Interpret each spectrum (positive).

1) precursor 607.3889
{57.070, 38}; {70.065, 22}; {115.086, 92}; {184.073, 112}; {383.138, 82}; {439.202, 460} [C26H32O4P+ (C12H24 lost)]; {466.358, 46}; {495.264, 999} [C30H40O4P+ (C8H16 lost)]; {551.326, 94} [C34H48O4P+ (C4H8 lost)]
Assignment: Ion C38H56O4P+, likely [M+H]+ of C38H55O4P; structure open. Observed at 1543 s.
Structure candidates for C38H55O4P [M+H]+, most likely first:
CC(C)(C)c1ccc(OP(=O)(Oc2ccc(C(C)(C)C)cc2C(C)(C)C)Oc2ccc(C(C)(C)C)cc2C(C)(C)C)cc1 (in silico), p=0.16
(2-tert-butylphenyl) bis(2,4-ditert-butylphenyl) phosphate, CC(C)(C)c1ccc(OP(=O)(Oc2ccccc2C(C)(C)C)Oc2ccc(C(C)(C)C)cc2C(C)(C)C)c(C(C)(C)C)c1, p=0.04
something else, p=0.80

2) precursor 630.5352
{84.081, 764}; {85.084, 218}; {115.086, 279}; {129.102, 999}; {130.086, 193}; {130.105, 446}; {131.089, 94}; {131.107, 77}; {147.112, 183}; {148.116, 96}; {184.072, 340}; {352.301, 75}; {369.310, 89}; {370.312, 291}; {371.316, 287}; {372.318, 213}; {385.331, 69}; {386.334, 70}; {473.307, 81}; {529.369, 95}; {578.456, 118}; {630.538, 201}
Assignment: Small ions: 147.112 C6H15N2O2+, 130.086 C6H12NO2+, 129.102 C6H13N2O+, 115.086 C5H11N2O+, 84.081 C5H10N+. No formula scored well. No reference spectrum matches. Observed at 1561 s.

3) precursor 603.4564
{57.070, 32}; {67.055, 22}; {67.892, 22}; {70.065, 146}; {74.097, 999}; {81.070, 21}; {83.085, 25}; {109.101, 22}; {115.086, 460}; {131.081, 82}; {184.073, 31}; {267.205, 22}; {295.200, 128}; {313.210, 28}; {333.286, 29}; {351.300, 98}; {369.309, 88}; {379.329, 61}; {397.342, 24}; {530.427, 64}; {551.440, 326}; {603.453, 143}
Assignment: Small ions: 131.081 C5H11N2O2+, 115.086 C5H11N2O+, 74.097 C4H12N+, 70.065 C4H8N+. No formula scored well. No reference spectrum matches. Observed at 1542 s.

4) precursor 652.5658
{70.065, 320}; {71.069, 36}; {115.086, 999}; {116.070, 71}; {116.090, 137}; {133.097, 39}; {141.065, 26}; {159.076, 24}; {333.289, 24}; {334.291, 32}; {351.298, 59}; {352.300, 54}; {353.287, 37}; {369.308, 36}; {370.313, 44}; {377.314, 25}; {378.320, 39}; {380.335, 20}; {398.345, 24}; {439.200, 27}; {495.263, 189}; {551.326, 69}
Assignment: Small ions: 116.070 C5H10NO2+, 115.086 C5H11N2O+, 70.065 C4H8N+. No formula scored well. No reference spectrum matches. Observed at 1556 s.

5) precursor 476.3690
{57.070, 18} [C4H9+]; {67.892, 11}; {74.097, 12} [C4H12N+]; {86.097, 242} [C5H12N+]; {89.060, 29}; {124.999, 18}; {131.087, 13}; {133.085, 17}; {133.144, 11}; {163.014, 57}; {184.072, 28}; {313.236, 13}; {363.172, 14}; {364.174, 14}; {379.129, 11}; {382.967, 12}; {411.104, 12}; {417.240, 98}; {476.369, 999} [C27H51NNaO4+ precursor]
Assignment: A weak lead: Cer 27:2;O3, C27H51NO4, [M+Na]+. This ion alone may not settle the call. Observed at 1538 s.

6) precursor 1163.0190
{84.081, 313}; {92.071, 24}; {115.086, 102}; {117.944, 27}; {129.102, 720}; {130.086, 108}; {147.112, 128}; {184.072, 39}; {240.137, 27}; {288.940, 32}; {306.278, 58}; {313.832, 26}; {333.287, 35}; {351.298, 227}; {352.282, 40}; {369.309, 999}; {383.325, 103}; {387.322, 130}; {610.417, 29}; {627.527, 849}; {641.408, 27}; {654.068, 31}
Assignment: Small ions: 147.112 C6H15N2O2+, 130.086 C6H12NO2+, 129.102 C6H13N2O+, 115.086 C5H11N2O+, 84.081 C5H10N+. No formula scored well. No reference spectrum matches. Observed at 1538 s.

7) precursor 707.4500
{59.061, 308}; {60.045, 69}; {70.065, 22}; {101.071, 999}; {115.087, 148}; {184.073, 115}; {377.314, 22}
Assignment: Small ions: 115.087 C5H11N2O+, 101.071 C4H9N2O+. No formula scored well. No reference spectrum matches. Observed at 1550 s.

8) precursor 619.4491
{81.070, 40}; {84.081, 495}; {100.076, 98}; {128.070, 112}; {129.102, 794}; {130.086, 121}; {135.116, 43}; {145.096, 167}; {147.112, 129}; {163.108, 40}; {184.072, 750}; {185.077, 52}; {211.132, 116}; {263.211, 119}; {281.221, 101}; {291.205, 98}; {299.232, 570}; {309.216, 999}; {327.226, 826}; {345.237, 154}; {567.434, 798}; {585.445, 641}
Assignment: Small ions: 147.112 C6H15N2O2+, 145.096 C6H13N2O2+, 130.086 C6H12NO2+, 129.102 C6H13N2O+, 128.070 C6H10NO2+, 100.076 C5H10NO+, 84.081 C5H10N+. Tentative formulas, best first: C32H63N2O9+ (100% of fragment height). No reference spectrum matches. Observed at 1558 s.

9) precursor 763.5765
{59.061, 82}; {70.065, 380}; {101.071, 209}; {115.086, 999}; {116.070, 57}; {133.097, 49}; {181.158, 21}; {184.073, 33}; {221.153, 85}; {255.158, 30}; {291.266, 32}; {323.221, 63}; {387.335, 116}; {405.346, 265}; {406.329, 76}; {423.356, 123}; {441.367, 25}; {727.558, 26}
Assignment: Small ions: 116.070 C5H10NO2+, 115.086 C5H11N2O+, 101.071 C4H9N2O+, 70.065 C4H8N+, 59.061 C2H7N2+. No formula scored well. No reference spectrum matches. Observed at 1539 s.

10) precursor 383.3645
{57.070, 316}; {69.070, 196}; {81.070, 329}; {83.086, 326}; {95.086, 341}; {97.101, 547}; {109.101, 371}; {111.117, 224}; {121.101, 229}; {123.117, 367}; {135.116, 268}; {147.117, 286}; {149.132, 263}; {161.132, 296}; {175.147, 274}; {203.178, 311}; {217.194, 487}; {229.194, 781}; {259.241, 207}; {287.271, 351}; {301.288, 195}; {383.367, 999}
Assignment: Small ions: 161.132 C12H17+, 149.132 C11H17+, 147.117 C11H15+, 135.116 C10H15+, 123.117 C9H15+, 121.101 C9H13+, 111.117 C8H15+, 109.101 C8H13+, 97.101 C7H13+, 95.086 C7H11+, 83.086 C6H11+, 81.070 C6H9+, 69.070 C5H9+. No formula scored well. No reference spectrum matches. Observed at 1548 s.

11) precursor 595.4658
{70.065, 242} [C4H8N+]; {81.070, 21}; {95.085, 22}; {115.086, 999} [C5H11N2O+]; {116.071, 66} [C5H10NO2+]; {133.097, 27}; {135.116, 30}; {141.065, 26}; {159.076, 20}; {184.073, 32}; {263.236, 22}; {277.190, 49} [C16H25N2O2+]; {295.200, 128} [C16H27N2O3+]; {296.183, 35}; {313.211, 49} [C16H29N2O4+]; {337.283, 24}; {359.303, 42}; {377.314, 85}; {378.299, 56} [C23H40NO3+]; {395.325, 48} [C23H43N2O3+]; {577.453, 32}; {595.466, 33} [C34H63N2O6+ precursor]
Assignment: Ion C34H63N2O6+, likely [M+H]+ of C34H62N2O6; structure open. Observed at 1535 s.

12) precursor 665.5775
{57.070, 32}; {70.066, 154} [C4H8N+]; {84.081, 246} [C5H10N+]; {115.086, 378} [C5H11N2O+]; {116.070, 111} [C5H10NO2+]; {129.102, 999} [C6H13N2O+]; {147.112, 127} [C6H15N2O2+]; {155.081, 41} [C7H11N2O2+]; {173.092, 47} [C7H13N2O3+]; {237.221, 52} [C16H29O+]; {333.290, 34}; {347.304, 123} [C22H39N2O+]; {351.298, 63}; {352.283, 112} [C21H38NO3+]; {365.314, 137} [C22H41N2O2+]; {369.312, 40}; {383.325, 296} [C22H43N2O3+]; {393.346, 31}; {401.336, 102} [C22H45N2O4+]; {409.340, 63}; {411.356, 73} [C24H47N2O3+]; {665.579, 219} [C40H77N2O5+ precursor]
Assignment: Ion C40H77N2O5+, likely [M+H]+ of C40H76N2O5; structure open. Observed at 1556 s.
Structure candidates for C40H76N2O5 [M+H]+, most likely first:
CCCCCCCCC=CCCCCCCCC(=O)OC(CCCCCCCC)CCCCCCCC(=O)NC(CCCN)C(=O)O, p=0.07
CCCCCCCCCCCCCC(CC(=O)NC(CCCN)C(=O)O)OC(=O)CCCCCCCCCC1CC1CCCCCC, p=0.06
CCCCCCCCC=CCCCCCCCC(=O)OC(CCCCCCCCCCCCCC)CC(=O)NC(CCCN)C(=O)O (in silico), p=0.06
something else, p=0.81

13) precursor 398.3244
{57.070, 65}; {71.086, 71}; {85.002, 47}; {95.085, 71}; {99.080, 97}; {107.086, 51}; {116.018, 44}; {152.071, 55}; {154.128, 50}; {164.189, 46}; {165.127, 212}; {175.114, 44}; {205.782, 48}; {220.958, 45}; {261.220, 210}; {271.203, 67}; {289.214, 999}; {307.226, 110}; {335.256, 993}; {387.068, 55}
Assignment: Ion C23H44NO4+, likely [M+NH4]+ of C23H40O4; structure open. Observed at 1570 s.

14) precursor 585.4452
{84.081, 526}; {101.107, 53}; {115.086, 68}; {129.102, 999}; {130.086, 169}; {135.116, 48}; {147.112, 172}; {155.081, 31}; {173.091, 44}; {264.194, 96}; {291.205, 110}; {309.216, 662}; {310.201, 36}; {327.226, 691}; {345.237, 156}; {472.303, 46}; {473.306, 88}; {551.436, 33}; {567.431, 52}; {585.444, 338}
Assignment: Small ions: 147.112 C6H15N2O2+, 130.086 C6H12NO2+, 129.102 C6H13N2O+, 115.086 C5H11N2O+, 101.107 C5H13N2+, 84.081 C5H10N+. Tentative formulas, best first: C32H61N2O7+ (73% of fragment height). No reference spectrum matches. Observed at 1553 s.

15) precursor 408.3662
{57.070, 300} [C4H9+]; {71.086, 259} [C5H11+]; {85.101, 90} [C6H13+]; {89.060, 999}; {94.037, 41}; {100.862, 44}; {107.070, 78} [C4H11O3+]; {127.096, 37}; {133.085, 425}; {177.112, 80}; {193.158, 40}; {195.122, 234} [C8H19O5+]
Assignment: [M+NH4]+ of C22H46O5; a weak lead is 2-[2-[2-(2-tetradecoxyethoxy)ethoxy]ethoxy]ethanol, CCCCCCCCCCCCCCOCCOCCOCCOCCO or something close to it. Observed at 1555 s.
Structure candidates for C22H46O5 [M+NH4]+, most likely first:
2-[2-[2-(2-tetradecoxyethoxy)ethoxy]ethoxy]ethanol, CCCCCCCCCCCCCCOCCOCCOCCOCCO, p=0.44
something else, p=0.56

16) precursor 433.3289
{57.070, 479} [C4H9+]; {69.070, 62} [C5H9+]; {71.086, 999} [C5H11+]; {81.070, 57} [C6H9+]; {85.101, 574} [C6H13+]; {123.116, 246} [C9H15+]; {141.127, 109} [C9H17O+]; {149.023, 637} [C8H5O3+]
Assignment: Ion C27H45O4+, likely [M+H]+ of C27H44O4; structure open. Observed at 1539 s.
Structure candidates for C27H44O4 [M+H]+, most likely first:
CC(C)CCCCCCCOC(=O)c1ccccc1C(=O)OCCCCCCC(C)C, p=0.14
2-O-decyl 1-O-nonyl benzene-1,2-dicarboxylate, CCCCCCCCCCOC(=O)c1ccccc1C(=O)OCCCCCCCCC, p=0.09
something else, p=0.77

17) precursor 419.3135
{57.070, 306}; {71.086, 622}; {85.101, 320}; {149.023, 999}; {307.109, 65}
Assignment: Tentative formulas, best first: C26H43O4+ (64% of fragment height). If right, neutral C26H42O4, [M+H]+. If C26H43O4+: assigned ions: 149.023 C8H5O3+, 85.101 C6H13+, 71.086 C5H11+, 57.070 C4H9+. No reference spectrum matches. Observed at 1533 s.

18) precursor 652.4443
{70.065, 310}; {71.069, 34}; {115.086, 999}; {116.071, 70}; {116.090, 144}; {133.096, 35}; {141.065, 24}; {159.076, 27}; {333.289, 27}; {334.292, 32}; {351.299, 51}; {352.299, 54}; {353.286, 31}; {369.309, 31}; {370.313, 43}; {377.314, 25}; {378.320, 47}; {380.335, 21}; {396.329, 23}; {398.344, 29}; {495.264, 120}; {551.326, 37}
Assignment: Small ions: 116.071 C5H10NO2+, 115.086 C5H11N2O+, 70.065 C4H8N+. No formula scored well. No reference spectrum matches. Observed at 1542 s.

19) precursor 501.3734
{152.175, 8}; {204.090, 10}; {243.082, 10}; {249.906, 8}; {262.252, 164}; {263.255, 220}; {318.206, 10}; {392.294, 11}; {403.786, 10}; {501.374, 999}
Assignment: Ion formula C26H54NaO7+; adduct and structure open. This ion alone may not settle the call. Observed at 1539 s.

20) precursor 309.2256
{57.034, 126} [C3H5O+]; {57.070, 20}; {59.050, 999} [C3H7O+]; {67.055, 29}; {67.891, 23}; {69.070, 44} [C5H9+]; {81.070, 29}; {83.086, 23}; {95.086, 92} [C7H11+]; {97.101, 30}; {109.101, 80} [C8H13+]; {117.091, 153} [C6H13O2+ (C9H20O4 lost)]; {123.024, 23}; {123.117, 26}
Assignment: Ion C15H33O6+, likely [M+H]+ of C15H32O6; structure open. Observed at 1567 s.
Structure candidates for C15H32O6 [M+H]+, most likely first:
PPG (5), CC(O)COC(C)COC(C)COC(C)COC(C)CO, p=0.30
CC(O)COCC(C)OC(C)COCC(C)OC(C)CO, p=0.05
CC(O)COC(C)COCC(C)OCC(C)OCC(C)O, p=0.03
something else, p=0.62

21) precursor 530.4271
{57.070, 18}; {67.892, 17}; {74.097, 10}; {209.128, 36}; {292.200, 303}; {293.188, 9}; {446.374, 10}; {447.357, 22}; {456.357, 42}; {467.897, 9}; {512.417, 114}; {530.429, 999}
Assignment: Ion C32H56N3O3+, likely [M+H]+ of C32H55N3O3; structure open. Observed at 1536 s.

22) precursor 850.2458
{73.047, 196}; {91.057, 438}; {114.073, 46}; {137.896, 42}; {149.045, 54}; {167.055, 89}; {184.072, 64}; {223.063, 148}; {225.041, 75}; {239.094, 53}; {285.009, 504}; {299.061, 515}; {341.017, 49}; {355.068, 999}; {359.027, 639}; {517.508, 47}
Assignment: Likely siloxane background ion. Observed at 1568 s.

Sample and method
Source: Polaribacter porphyrae
Instrument: Q Exactive Plus
Preparation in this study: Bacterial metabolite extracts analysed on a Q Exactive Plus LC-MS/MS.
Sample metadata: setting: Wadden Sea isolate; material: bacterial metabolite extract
Data set: microbeMASST submission MPI Bremen
